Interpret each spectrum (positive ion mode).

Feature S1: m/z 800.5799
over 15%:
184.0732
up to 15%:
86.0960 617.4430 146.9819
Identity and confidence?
Tentatively the lipid PC 36:3;O (C44H82NO9P, [M+H]+). Confidence 0.64. The spectrum may be mixed. Retention time: 6.4 min. Collision energy 30.
Peaks:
86.0960 = C5H12N+
184.0732 = C5H15NO4P+

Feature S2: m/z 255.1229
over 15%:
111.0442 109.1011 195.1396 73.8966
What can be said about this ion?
Tentative composition C13H19O5+. A better scan would help confirm this. Confidence 0.77. The spectrum may be mixed. Retention time: 6.4 min. Collision energy 30.
Peaks:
109.1011 = C8H13+
111.0442 = C6H7O2+

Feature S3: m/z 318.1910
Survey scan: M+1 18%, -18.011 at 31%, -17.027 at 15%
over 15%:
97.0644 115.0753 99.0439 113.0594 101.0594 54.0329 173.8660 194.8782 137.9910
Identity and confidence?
Tentative composition C15H28NO6+. Confidence 0.87. Retention time: 6.4 min. Collision energy 30.
Peaks:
97.0644 = C6H9O+
99.0439 = C5H7O2+
101.0594 = C5H9O2+
113.0594 = C6H9O2+
115.0753 = C6H11O2+

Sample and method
Organism or sample type: Caenorhabditis elegans
MS platform: Thermo Orbitrap ID-X Tribrid
Study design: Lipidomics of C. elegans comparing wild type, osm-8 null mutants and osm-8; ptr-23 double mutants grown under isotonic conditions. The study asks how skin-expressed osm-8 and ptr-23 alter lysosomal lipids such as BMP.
Method: positive mode lipidomics, C18
Genotype: wild type
Time: day 1 adult
Material: whole worms (day 1 adults)
Medium: NGM plates with OP50, 51 mM NaCl
Study: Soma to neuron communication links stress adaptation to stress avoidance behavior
